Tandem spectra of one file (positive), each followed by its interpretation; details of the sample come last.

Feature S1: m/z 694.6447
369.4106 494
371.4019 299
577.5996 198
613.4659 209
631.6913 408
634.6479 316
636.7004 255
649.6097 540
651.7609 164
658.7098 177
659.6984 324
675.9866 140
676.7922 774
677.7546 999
Ion formula probably C47H84NO2+. A better scan would help confirm this. Some main peaks are unassigned, so the spectrum may be mixed. Eluted at 71.9 min.

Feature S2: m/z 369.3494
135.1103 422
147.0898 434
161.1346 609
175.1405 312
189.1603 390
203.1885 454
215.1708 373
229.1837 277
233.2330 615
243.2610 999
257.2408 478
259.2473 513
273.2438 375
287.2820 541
Composition C27H45+; not identified further. A better scan would help confirm this. Some main peaks are unassigned, so the spectrum may be mixed. Eluted at 71.9 min.

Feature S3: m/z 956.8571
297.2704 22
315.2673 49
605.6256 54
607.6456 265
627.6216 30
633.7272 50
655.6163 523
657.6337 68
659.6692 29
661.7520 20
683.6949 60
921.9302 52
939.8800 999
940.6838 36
Ion formula probably C61H114NO6+. A better scan would help confirm this. Some main peaks are unassigned, so the spectrum may be mixed. Eluted at 71.9 min.

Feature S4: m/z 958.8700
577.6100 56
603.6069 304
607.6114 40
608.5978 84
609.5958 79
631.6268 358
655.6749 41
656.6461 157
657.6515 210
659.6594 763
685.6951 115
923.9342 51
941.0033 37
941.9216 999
Ion formula probably C61H114NO6+. The selected precursor is its M+2 isotope peak. Eluted at 72.0 min.

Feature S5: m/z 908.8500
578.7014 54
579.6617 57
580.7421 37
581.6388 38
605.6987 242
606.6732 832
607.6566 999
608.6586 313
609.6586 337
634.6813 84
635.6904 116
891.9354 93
Ion formula probably C57H112NO6+. The selected precursor is its M+2 isotope peak. Eluted at 72.0 min.

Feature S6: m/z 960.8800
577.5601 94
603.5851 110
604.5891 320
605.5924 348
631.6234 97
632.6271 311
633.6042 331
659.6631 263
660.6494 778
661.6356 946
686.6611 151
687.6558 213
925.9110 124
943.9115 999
Ion formula probably C61H116NO6+. The selected precursor is its M+2 isotope peak. Eluted at 72.1 min.

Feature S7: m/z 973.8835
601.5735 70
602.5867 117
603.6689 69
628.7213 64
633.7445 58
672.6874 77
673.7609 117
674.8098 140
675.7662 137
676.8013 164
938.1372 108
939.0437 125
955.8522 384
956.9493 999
Ion formula probably C61H117N2O6+. Another ion of the same compound would help confirm this. Eluted at 72.1 min.

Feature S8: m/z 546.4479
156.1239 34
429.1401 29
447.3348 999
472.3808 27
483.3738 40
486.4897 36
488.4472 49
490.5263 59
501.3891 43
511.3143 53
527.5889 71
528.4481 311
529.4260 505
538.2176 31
Ion formula probably C34H60NO4+. A better scan would help confirm this. Eluted at 72.1 min.

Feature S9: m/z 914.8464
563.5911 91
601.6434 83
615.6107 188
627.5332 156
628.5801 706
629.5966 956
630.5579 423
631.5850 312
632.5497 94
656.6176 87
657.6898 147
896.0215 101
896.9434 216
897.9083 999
Ion formula probably C59H112NO5+. Another ion of the same compound would help confirm this. Eluted at 72.1 min.

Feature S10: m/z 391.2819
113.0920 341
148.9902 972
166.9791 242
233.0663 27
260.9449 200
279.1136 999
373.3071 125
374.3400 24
Ion formula probably C24H39O4+. A better scan would help confirm this. Some main peaks are unassigned, so the spectrum may be mixed. Eluted at 72.1 min.

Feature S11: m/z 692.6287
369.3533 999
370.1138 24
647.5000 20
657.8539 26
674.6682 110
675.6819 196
Ion formula probably C47H82NO2+. Eluted at 72.2 min.

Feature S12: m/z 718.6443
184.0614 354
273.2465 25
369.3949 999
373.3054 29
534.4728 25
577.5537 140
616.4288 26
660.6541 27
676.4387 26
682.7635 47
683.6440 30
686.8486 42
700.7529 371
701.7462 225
Ion formula probably C49H84NO2+. A better scan would help confirm this. (p = 0.77). Eluted at 72.3 min.
Assigned peaks: m/z 577.5537 C41H71N+•

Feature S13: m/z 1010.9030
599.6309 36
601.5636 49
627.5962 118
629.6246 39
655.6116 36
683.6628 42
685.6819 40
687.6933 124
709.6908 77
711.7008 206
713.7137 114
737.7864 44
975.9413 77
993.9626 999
Composition C65H120NO6+; not identified further. A better scan would help confirm this. Some main peaks are unassigned, so the spectrum may be mixed. Eluted at 72.3 min.

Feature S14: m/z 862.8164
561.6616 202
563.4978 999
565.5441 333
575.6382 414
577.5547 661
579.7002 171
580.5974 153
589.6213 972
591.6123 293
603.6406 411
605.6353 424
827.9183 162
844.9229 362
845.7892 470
Ion formula probably C55H108NO5+. Eluted at 72.4 min.

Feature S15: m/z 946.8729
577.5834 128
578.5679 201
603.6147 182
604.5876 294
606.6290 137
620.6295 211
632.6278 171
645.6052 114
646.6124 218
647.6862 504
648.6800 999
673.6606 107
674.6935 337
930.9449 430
Ion formula probably C60H116NO6+. Eluted at 72.4 min.

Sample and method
Sample origin: Mus musculus
Mass spectrometer: LTQ Orbitrap Velos
Run details: time: 7 days; material: lung; method: lipidomics LC-MS/MS positive mode, LTQ Orbitrap Velos
Study: Mouse lung lipidome response to a wild type infectious clone of H7N9 Influenza virus and mutants
Keywords: omics, lipidomics, H7N9
